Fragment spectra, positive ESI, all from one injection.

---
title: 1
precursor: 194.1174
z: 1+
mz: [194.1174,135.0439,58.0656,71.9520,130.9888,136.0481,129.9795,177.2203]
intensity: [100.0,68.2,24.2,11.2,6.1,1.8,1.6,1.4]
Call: [M]+ of C11H16NO2; best candidate, uncertain: (4-carboxyphenyl)methyl-trimethylazanium, C[N+](C)(C)Cc1ccc(C(=O)O)cc1. (p = 0.56). tR 186 s.
Assigned peaks: 194.1174 = precursor; 135.0439 = C8H7O2+ (loss of C3H9N); 58.0656 = C3H8N+ (loss of C8H8O2)
Structure candidates for C11H16NO2 [M]+, most likely first: (4-carboxyphenyl)methyl-trimethylazanium, C[N+](C)(C)Cc1ccc(C(=O)O)cc1 56%; (3-carboxyphenyl)methyl-trimethylazanium, C[N+](C)(C)Cc1cccc(C(=O)O)c1 6%; none of these 38%

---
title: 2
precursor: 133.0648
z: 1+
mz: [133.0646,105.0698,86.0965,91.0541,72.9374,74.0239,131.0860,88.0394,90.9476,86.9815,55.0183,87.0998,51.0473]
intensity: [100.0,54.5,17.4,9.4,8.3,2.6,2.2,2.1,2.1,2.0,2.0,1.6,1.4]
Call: Precursor loses CO to 105.0698, C2H2O to 91.0541. Fragments with one fitting formula: 105.0698 C8H9+, 91.0541 C7H7+, 86.0965 C5H12N+. Possible markers: 91.0541 (benzyl or tropylium), 86.0965 (leucine or isoleucine immonium). Formula: undetermined. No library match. tR 193 s.

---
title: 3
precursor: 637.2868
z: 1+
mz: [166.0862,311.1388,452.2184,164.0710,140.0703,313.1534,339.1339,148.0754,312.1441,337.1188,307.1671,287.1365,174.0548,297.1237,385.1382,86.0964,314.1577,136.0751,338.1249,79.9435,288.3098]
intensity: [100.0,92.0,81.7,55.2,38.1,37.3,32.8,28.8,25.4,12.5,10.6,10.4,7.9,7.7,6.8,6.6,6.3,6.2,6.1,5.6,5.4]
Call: Best ion formula, uncertain: C33H41N4O9+. This scan alone may not settle the call. (p = 0.72). tR 188 s.
Assigned peaks: 452.2184 = C25H30N3O5+ (loss of C8H11NO4); 385.1382 = C20H21N2O6+; 339.1339 = C19H19N2O4+; 337.1188 = C19H17N2O4+; 313.1534 = C18H21N2O3+; 311.1388 = C18H19N2O3+; 307.1671 = C19H21N3O+•; 297.1237 = C17H17N2O3+; 287.1365 = C13H21NO6+•; 174.0548 = C10H8NO2+; 166.0862 = C9H12NO2+; 164.0710 = C9H10NO2+; 148.0754 = C9H10NO+; 140.0703 = C7H10NO2+; 136.0751 = C8H10NO+; 86.0964 = C5H12N+

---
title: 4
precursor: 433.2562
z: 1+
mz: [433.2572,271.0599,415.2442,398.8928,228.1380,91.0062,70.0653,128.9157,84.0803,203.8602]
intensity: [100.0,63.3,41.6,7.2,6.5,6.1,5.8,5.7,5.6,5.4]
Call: Ion formula C23H38NaO6+; adduct and structure open. This scan alone may not settle the call. tR 187 s.

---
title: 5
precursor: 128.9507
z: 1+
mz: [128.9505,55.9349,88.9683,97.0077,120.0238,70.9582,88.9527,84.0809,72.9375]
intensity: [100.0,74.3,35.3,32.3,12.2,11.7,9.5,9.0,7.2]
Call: Reads as inorganic or metal-containing ion. (p = 0.80). tR 190 s.

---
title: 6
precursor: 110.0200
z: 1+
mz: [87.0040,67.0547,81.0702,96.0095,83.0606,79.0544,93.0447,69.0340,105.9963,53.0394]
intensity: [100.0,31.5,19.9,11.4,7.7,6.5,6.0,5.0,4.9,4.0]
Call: Reads as magnesium adduct ion (MgC2H4N3O+). This scan alone may not settle the call. (p = 0.90). tR 183 s.

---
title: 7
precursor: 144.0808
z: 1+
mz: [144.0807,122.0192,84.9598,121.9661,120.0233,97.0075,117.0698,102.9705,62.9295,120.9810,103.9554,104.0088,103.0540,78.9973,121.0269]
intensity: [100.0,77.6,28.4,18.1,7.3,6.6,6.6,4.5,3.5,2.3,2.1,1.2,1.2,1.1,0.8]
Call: Best ion formula, uncertain: C10H10N+. May be an in-source fragment. Some main peaks are unassigned, so the spectrum may be mixed. tR 195 s.

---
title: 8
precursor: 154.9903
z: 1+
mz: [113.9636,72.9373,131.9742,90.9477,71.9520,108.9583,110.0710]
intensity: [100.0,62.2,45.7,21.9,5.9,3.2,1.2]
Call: Reads as inorganic or metal-containing ion. (p = 0.80). tR 190 s.

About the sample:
Sample origin: Rattus
Mass spectrometer: Q Exactive
Preparation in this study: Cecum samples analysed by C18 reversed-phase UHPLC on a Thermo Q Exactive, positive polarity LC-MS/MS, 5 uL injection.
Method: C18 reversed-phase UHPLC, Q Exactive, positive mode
Material: cecum
Data set: SEED - Rat Cecum
Tags: SEED, CMI, rat, cecum
